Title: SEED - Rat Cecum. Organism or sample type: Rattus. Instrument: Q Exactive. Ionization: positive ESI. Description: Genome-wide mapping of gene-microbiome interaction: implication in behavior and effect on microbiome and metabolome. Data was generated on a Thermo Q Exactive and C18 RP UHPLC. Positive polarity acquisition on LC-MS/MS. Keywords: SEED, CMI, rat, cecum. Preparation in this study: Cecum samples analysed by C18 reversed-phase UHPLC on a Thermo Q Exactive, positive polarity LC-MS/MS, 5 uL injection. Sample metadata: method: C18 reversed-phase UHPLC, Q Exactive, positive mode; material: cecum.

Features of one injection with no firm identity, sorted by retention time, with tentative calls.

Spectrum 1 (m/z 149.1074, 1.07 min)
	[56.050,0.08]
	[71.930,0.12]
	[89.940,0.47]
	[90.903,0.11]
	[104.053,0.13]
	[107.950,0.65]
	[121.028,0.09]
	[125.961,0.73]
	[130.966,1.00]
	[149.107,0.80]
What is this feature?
Ion formula probably C9H13N2+. Possibly formed in the source.

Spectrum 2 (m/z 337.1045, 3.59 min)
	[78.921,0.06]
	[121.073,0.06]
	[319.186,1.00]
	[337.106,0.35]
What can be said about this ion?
The ion is C18H18NaO5+. This ion alone may not settle the call.

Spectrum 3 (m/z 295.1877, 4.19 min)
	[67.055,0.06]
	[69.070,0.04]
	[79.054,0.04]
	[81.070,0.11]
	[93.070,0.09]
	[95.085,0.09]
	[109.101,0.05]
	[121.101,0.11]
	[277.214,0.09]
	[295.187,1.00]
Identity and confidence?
Low-mass fragments fit 109.101 C8H13+, 95.085 C7H11+, 93.070 C7H9+, 81.070 C6H9+, 79.054 C6H7+, 69.070 C5H9+, 67.055 C5H7+.

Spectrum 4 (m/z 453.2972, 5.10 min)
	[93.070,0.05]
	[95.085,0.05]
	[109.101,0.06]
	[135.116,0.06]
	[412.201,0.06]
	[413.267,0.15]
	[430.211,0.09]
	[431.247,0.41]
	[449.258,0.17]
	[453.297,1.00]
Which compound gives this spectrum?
The ion is C27H42NaO4+. This ion alone may not settle the call.

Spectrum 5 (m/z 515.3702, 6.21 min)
	[61.886,0.02]
	[142.136,0.03]
	[191.104,0.03] C10H16NaO2+
	[344.673,0.03]
	[347.256,0.03] C20H36NaO3+
	[363.250,0.06] C20H36NaO4+
	[515.370,1.00] C30H52NaO5+ precursor
Best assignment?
Ion formula probably C30H52NaO5+. This ion alone may not settle the call.

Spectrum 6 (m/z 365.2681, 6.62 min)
	[51.289,0.06]
	[53.703,0.05]
	[71.312,0.07]
	[94.683,0.06]
	[100.689,0.08]
	[118.644,0.07]
	[123.044,1.00] C7H7O2+
	[218.470,0.07]
	[347.258,0.44] C22H35O3+
Best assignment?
The ion is C22H37O4+.
